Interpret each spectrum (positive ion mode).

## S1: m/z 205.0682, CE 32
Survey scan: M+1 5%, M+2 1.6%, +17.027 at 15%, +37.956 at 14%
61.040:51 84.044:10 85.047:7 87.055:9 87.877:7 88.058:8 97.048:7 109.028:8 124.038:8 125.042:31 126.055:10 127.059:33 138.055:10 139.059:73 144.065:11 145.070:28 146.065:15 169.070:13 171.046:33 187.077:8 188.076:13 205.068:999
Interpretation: The ion is C6H14NaO6+. Another ion of the same compound would help confirm this. Elutes at 0.7 min.

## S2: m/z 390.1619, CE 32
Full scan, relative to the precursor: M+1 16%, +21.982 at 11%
83.060:119[C4H7N2+] 84.044:443[C4H6NO+] 88.039:185[C3H6NO2+] 101.071:216[C4H9N2O+] 102.055:115[C4H8NO2+] 129.066:97[C5H9N2O2+] 130.050:568[C5H8NO3+] 133.061:374[C4H9N2O3+] 147.077:999[C5H11N2O3+] 154.097:88[C7H12N3O+] 181.061:219[C8H9N2O3+] 198.087:196[C8H12N3O3+] 199.071:91[C8H11N2O4+] 209.056:96[C9H9N2O4+] 226.082:325[C9H12N3O4+] 227.066:312[C9H11N2O5+] 244.093:494[C9H14N3O5+] 262.103:106[C9H16N3O6+] 355.125:137[C14H19N4O7+ loss of H2O + NH3] 372.151:402[C14H22N5O7+ loss of H2O] 373.135:134[C14H21N4O8+ loss of NH3] 390.161:116[C14H24N5O8+ (precursor)]
Interpretation: Tentatively Asp-Gln-Gln, NC(=O)CCC(NC(=O)C(CCC(N)=O)NC(=O)C(N)CC(=O)O)C(=O)O or a related isomer (C14H23N5O8, [M+H]+). Elutes at 0.7 min.

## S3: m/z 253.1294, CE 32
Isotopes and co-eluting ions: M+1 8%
70.065:39 74.060:12 83.060:20 84.044:22 84.081:13 93.045:14 110.071:999[C5H8N3+] 116.071:112[C5H10NO2+] 130.087:13 138.066:73[C6H8N3O+] 156.077:158[C6H10N3O2+ loss of C5H7NO] 162.103:17 166.060:13 207.125:13 235.119:689[C11H15N4O2+ loss of H2O] 235.942:12 253.130:188[C11H17N4O3+ (precursor)]
Interpretation: Tentatively Histidylproline, NC(Cc1c[nH]cn1)C(=O)N1CCCC1C(=O)O or a related isomer (C11H16N4O3, [M+H]+). Class: Carboxylic acids and derivatives. Elutes at 0.7 min.
Candidates for C11H16N4O3 [M+H]+, with the chance of each: Histidylproline, NC(Cc1c[nH]cn1)C(=O)N1CCCC1C(=O)O 54%; Pro-His, O=C(O)C(Cc1cnc[nH]1)NC(=O)C1CCCN1 3%; something else 43%

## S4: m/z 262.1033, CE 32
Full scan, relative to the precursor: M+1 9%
70.029:51[C3H4NO+] 74.024:41[C2H4NO2+] 84.044:260[C4H6NO+] 84.081:56[C5H10N+] 87.055:223[C3H7N2O+] 88.039:290[C3H6NO2+] 98.984:56 116.034:101[C4H6NO3+] 130.050:385[C5H8NO3+] 133.061:999[C4H9N2O3+] 134.045:49[C4H8NO4+] 147.076:150[C5H11N2O3+] 181.063:53 182.045:65[C8H8NO4+ loss of CH8N2O2] 185.056:346[C7H9N2O4+ loss of C2H7NO2] 199.070:73 202.082:57[C7H12N3O4+ loss of C2H4O2] 209.056:29 227.067:151[C9H11N2O5+ loss of H2O + NH3] 244.092:148[C9H14N3O5+ loss of H2O] 245.075:209 262.100:266
Interpretation: Tentatively NC(=O)CCC(NC(=O)CC(N)C(=O)O)C(=O)O or a related isomer (C9H15N3O6, [M+H]+). Elutes at 0.7 min.
Candidates for C9H15N3O6 [M+H]+, with the chance of each: NC(=O)CCC(NC(=O)CC(N)C(=O)O)C(=O)O 27%; aspartylglutamine, NC(=O)CCC(NC(=O)C(N)CC(=O)O)C(=O)O 12%; gamma-Glutamylasparagine, NC(=O)CC(NC(=O)CCC(N)C(=O)O)C(=O)O 6%; something else 55%

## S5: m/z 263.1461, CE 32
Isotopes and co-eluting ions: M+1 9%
90.055:98[C3H8NO2+] 132.077:999[C4H10N3O2+]
Interpretation: The ion is C8H19N6O4+. Class: Carboxylic acids and derivatives. Elutes at 0.7 min.

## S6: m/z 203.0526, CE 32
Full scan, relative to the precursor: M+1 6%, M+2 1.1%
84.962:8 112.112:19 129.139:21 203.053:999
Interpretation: Ion formula probably C6H12NaO6+. This scan alone may not settle the call. Elutes at 0.7 min.

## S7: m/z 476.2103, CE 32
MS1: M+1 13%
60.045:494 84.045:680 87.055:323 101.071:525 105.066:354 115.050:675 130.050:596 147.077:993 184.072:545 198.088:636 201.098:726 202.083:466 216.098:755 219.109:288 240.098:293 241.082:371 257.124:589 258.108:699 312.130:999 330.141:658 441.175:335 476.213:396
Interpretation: Precursor loses H2O + NH3 to 441.175. Small ions: 147.077 C5H11N2O3+, 130.050 C5H8NO3+, 115.050 C4H7N2O2+, 105.066 C3H9N2O2+, 101.071 C4H9N2O+, 87.055 C3H7N2O+, 84.045 C4H6NO+, 60.045 C2H6NO+. Formula candidates: C17H30N7O9+ (score 0.26, explains 100%). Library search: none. Elutes at 0.7 min.

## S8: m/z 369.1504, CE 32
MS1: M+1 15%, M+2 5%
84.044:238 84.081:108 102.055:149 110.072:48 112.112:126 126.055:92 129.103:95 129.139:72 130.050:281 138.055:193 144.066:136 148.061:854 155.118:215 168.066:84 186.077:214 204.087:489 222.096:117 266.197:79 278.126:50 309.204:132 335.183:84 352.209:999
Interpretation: Small ions: 168.066 C8H10NO3+, 155.118 C8H15N2O+, 148.061 C5H10NO4+, 144.066 C6H10NO3+, 138.055 C7H8NO2+, 130.050 C5H8NO3+, 129.139 C7H17N2+, 126.055 C6H8NO2+, 112.112 C7H14N+, 102.055 C4H8NO2+, 84.081 C5H10N+, 84.044 C4H6NO+. No formula scored well. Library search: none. Elutes at 0.7 min.

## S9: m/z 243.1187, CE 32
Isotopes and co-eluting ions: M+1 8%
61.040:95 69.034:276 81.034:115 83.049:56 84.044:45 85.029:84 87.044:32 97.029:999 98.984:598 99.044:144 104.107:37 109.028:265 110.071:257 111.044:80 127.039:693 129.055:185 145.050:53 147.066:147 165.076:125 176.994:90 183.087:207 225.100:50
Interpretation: Small ions: 165.076 C6H13O5+, 147.066 C6H11O4+, 110.071 C5H8N3+. No formula scored well. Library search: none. Elutes at 0.7 min.

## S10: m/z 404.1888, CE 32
54.055:61 70.065:115[C4H8N+] 82.064:86 84.081:249[C5H10N+] 112.087:71[C5H10N3+] 116.072:86[C5H10NO2+] 129.104:292 147.076:110 175.119:474[C6H15N4O2+] 195.080:73 232.082:128[C9H14NO6+] 253.977:71 275.174:300 305.966:100 387.166:112 404.191:999[C14H26N7O7+ (precursor)]
Interpretation: Tentatively Asn-Asp-Arg, NC(=O)CC(N)C(=O)NC(CC(=O)O)C(=O)NC(CCCN=C(N)N)C(=O)O or a related isomer (C14H25N7O7, [M+H]+). Class: Polypeptides. This scan alone may not settle the call. The spectrum may be mixed. Elutes at 0.7 min.
Candidates for C14H25N7O7 [M+H]+, with the chance of each: Asn-Asp-Arg, NC(=O)CC(N)C(=O)NC(CC(=O)O)C(=O)NC(CCCN=C(N)N)C(=O)O 37%; something else 63%

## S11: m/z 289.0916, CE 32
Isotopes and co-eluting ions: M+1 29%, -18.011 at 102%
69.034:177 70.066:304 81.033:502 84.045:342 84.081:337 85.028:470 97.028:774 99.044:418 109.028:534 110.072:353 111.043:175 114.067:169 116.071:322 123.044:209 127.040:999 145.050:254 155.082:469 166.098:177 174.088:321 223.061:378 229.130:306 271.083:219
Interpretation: Precursor loses C6H10O5 to 127.040, C6H12O6 to 109.028. Small ions: 174.088 C6H12N3O3+, 166.098 C8H12N3O+, 155.082 C7H11N2O2+, 127.040 C6H7O3+, 123.044 C7H7O2+, 116.071 C5H10NO2+, 110.072 C5H8N3+, 109.028 C6H5O2+, 99.044 C5H7O2+, 97.028 C5H5O2+, 85.028 C4H5O2+, 84.081 C5H10N+, 84.045 C4H6NO+, 81.033 C5H5O+, 70.066 C4H8N+, 69.034 C4H5O+. No formula scored well. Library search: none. Elutes at 0.7 min.

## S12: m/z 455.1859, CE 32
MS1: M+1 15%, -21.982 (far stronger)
137.069:175[C5H10N2NaO+] 138.053:43[C5H9NNaO2+] 152.033:25 170.043:32[C5H9NNaO4+] 179.090:218[C6H12N4NaO+] 180.075:57[C6H11N3NaO2+] 197.101:297[C6H14N4NaO2+] 249.084:24[C10H14N2NaO4+] 264.049:28[C10H11NNaO6+] 266.111:179[C10H17N3NaO4+] 267.095:39[C10H16N2NaO5+] 281.074:91[C10H14N2NaO6+] 299.085:169[C10H16N2NaO7+] 308.133:49 326.143:96[C11H21N5NaO5+] 377.142:39[C12H21N6O8+ loss of C4H7Na] 378.126:62 395.154:336[C15H24N4NaO7+ loss of CH4N2O] 396.140:55 437.176:390[C16H26N6NaO7+ loss of H2O] 438.161:54[C16H25N5NaO8+ loss of NH3] 455.186:999[C16H28N6NaO8+ (precursor)]
Interpretation: Tentatively glutamylglutamylarginine, NC(N)=NCCCC(NC(=O)C(CCC(=O)O)NC(=O)C(N)CCC(=O)O)C(=O)O or a related isomer (C16H28N6O8, [M+Na]+). Elutes at 0.7 min.
Candidates for C16H28N6O8 [M+Na]+, with the chance of each: glutamylglutamylarginine, NC(N)=NCCCC(NC(=O)C(CCC(=O)O)NC(=O)C(N)CCC(=O)O)C(=O)O 13%; something else 87%

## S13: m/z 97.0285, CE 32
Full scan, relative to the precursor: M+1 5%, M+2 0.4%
53.002:12[C3HO+ loss of C2H4O] 69.034:265[C4H5O+ loss of CO] 71.013:55[C3H3O2+ loss of C2H2] 97.029:999[C5H5O2+ (precursor)]
Interpretation: Likely formula C5H4O2 ([M+H]+, ion C5H5O2+). Elutes at 0.7 min.
Candidates for C5H4O2 [M+H]+, with the chance of each: 4-Pyrone, O=c1ccocc1 27%; 2,5-dioxabicyclo[4.1.0]hepta-1(6),3-diene, C1=COC2=C(C2)O1 5%; something else 68%

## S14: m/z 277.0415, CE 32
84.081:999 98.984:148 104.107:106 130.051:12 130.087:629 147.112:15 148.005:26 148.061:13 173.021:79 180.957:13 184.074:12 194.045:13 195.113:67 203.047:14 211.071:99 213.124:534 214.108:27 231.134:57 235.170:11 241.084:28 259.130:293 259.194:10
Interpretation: No formula scored well. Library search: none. Elutes at 0.6 min.

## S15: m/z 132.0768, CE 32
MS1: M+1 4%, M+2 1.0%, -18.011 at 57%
87.055:34 90.055:999[C3H8NO2+ loss of CH2N2] 114.066:31 115.050:17 132.077:812[C4H10N3O2+ (precursor)]
Interpretation: Likely Creatine, CN(CC(=O)O)C(=N)N (C4H9N3O2, [M+H]+). Elutes at 0.7 min.
Candidates for C4H9N3O2 [M+H]+, with the chance of each: Creatine, CN(CC(=O)O)C(=N)N 86%; something else 14%

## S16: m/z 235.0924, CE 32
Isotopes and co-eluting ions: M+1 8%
60.045:290[C2H6NO+] 84.045:349[C4H6NO+] 88.039:120[C3H6NO2+] 102.055:16 106.050:999[C3H8NO3+] 118.086:82[C5H12NO2+] 126.055:52[C6H8NO2+] 130.050:291[C5H8NO3+] 148.061:27 171.076:33 172.061:164[C7H10NO4+ loss of CH5NO2] 217.082:125[C8H13N2O5+ loss of H2O] 218.066:104[C8H12NO6+ loss of NH3] 235.093:178[C8H15N2O6+ (precursor)]
Interpretation: Likely NC(CCC(=O)NC(CO)C(=O)O)C(=O)O (C8H14N2O6, [M+H]+). Class: Carboxylic acids and derivatives. Elutes at 0.7 min.
Candidates for C8H14N2O6 [M+H]+, with the chance of each: NC(CCC(=O)NC(CO)C(=O)O)C(=O)O 77%; something else 23%

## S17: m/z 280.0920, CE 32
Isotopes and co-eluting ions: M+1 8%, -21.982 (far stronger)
86.097:109[C5H12N+] 104.107:577[C5H14NO+ choline] 221.018:999[C5H11NaO6P+ loss of C3H9N] 280.092:614[C8H20NNaO6P+ (precursor)]
Interpretation: Likely Glycero-3-phosphocholine, C[N+](C)(C)CCOP(=O)([O-])OCC(O)CO (C8H20NO6P, [M+Na]+). Class: Glycerophospholipids. Elutes at 0.6 min.
Candidates for C8H20NO6P [M+Na]+, with the chance of each: Glycero-3-phosphocholine, C[N+](C)(C)CCOP(=O)([O-])OCC(O)CO 80%; something else 20%

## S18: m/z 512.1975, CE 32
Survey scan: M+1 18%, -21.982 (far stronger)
57.034:16 75.044:80[C3H7O2+] 84.044:27 85.028:20 96.044:45[C5H6NO+] 97.028:15 98.060:33 126.055:208[C6H8NO2+] 127.039:14 138.055:999[C7H8NO2+] 144.066:133[C6H10NO3+] 168.066:460[C8H10NO3+] 186.076:258[C8H12NO4+] 204.087:953[C8H14NO5+] 365.107:22 366.136:110
Interpretation: Tentatively globo-H, CC(=O)NC1C(O)OC(CO)C(O)C1OC1OC(CO)C(O)C(O)C1OC1OC(C)C(O)C(O)C1O or a related isomer (C20H35NO15, [M+H-H2O]+). Elutes at 0.7 min.
Candidates for C20H35NO15 [M+H-H2O]+, with the chance of each: globo-H, CC(=O)NC1C(O)OC(CO)C(O)C1OC1OC(CO)C(O)C(O)C1OC1OC(C)C(O)C(O)C1O 31%; Glycan Le-X Trisaccharide, CC(=O)NC1C(O)OC(CO)C(OC2OC(CO)C(O)C(O)C2O)C1OC1OC(C)C(O)C(O)C1O 8%; Glycan Le-A Trisaccharide, CC(=O)NC1C(O)OC(CO)C(OC2OC(C)C(O)C(O)C2O)C1OC1OC(CO)C(O)C(O)C1O 6%; something else 55%

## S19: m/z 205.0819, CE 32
76.039:212[C2H6NO2+] 84.044:435[C4H6NO+] 85.048:81 96.045:41[C5H6NO+] 97.048:56 98.061:40 99.064:63 102.055:71[C4H8NO2+] 126.055:126[C6H8NO2+ loss of CH5NO3] 127.058:383 130.050:689[C5H8NO3+ loss of C2H5NO2] 138.055:175 139.058:999 142.050:273[C6H8NO3+ loss of CH5NO2] 144.066:117[C6H10NO3+ loss of CH3NO2] 145.069:313 148.060:229[C5H10NO4+ loss of C2H3NO] 159.076:56[C6H11N2O3+ loss of CH2O2] 169.069:203 170.045:169[C7H8NO4+ loss of H2O + NH3] 187.078:154 188.055:189[C7H10NO5+ loss of NH3]
Interpretation: Likely formula C7H12N2O5 ([M+H]+, ion C7H13N2O5+). Class: Carboxylic acids and derivatives. The spectrum may be mixed. Elutes at 0.7 min.
Candidates for C7H12N2O5 [M+H]+, with the chance of each: Glutamylglycine, NC(CCC(=O)NCC(=O)O)C(=O)O 23%; glycyl-glutamate, NCC(=O)NC(CCC(=O)O)C(=O)O 9%; something else 68%

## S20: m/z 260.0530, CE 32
60.045:29 60.081:34 70.029:27 86.097:84[C5H12N+] 88.039:451[C3H6NO2+] 98.984:332[H4O4P+] 104.107:999[C5H14NO+] 105.111:197 106.050:184[C3H8NO3+] 106.112:311 114.066:16 125.000:78[C2H6O4P+] 126.004:20 127.004:92 155.011:16 166.064:13 173.021:358[C3H10O6P+ loss of C3H5NO2] 173.056:14 184.074:35 185.076:14 186.078:69 242.044:23
Interpretation: Likely glycero-3-phosphoserine, NC(COP(=O)(O)OCC(O)CO)C(=O)O (C6H14NO8P, [M+H]+). Class: Glycerophospholipids. The spectrum may be mixed. Elutes at 0.7 min.
Candidates for C6H14NO8P [M+H]+, with the chance of each: glycero-3-phosphoserine, NC(COP(=O)(O)OCC(O)CO)C(=O)O 74%; NC(COP(=O)(O)OC(CO)CO)C(=O)O 5%; something else 21%

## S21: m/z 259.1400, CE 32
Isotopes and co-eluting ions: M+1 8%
56.050:12 70.065:60[C4H8N+] 84.044:999[C4H6NO+] 102.055:117[C4H8NO2+] 104.107:39 105.111:61 114.066:29 116.070:45[C5H10NO2+] 129.066:24 130.050:482[C5H8NO3+] 144.077:226[C5H10N3O2+] 148.061:279[C5H10NO4+] 167.082:43[C8H11N2O2+ loss of C2H8N2O2] 195.077:79[C9H11N2O3+ loss of CH8N2O] 213.087:58[C9H13N2O4+ loss of CH6N2] 223.071:19 241.082:242 242.065:28 259.140:153[C10H19N4O4+ (precursor)]
Interpretation: Likely formula C10H18N4O4 ([M+H]+, ion C10H19N4O4+). Class: Carboxylic acids and derivatives. Elutes at 0.7 min.

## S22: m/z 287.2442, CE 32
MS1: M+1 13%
72.045:15 72.081:13 100.076:826[C5H10NO+] 112.112:12 171.122:15 171.149:999[C9H19N2O+] 269.233:62[C14H29N4O+ loss of H2O] 287.246:355[C14H31N4O2+ (precursor)]
Interpretation: Likely N1,N12-Diacetylspermine, CC(=O)NCCCNCCCCNCCCNC(C)=O (C14H30N4O2, [M+H]+). Class: Carboximidic acids and derivatives. Elutes at 0.8 min.
Candidates for C14H30N4O2 [M+H]+, with the chance of each: N1,N12-Diacetylspermine, CC(=O)NCCCNCCCCNCCCNC(C)=O 73%; something else 27%

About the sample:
Organism or sample type: Homo sapiens
MS platform: Thermo Q Exactive HF-X Orbitrap
Study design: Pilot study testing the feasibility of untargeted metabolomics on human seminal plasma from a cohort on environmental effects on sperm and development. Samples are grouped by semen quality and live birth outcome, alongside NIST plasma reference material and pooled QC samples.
Birth outcome: Live birth
Material: seminal plasma
Clinical group: low semen quality
This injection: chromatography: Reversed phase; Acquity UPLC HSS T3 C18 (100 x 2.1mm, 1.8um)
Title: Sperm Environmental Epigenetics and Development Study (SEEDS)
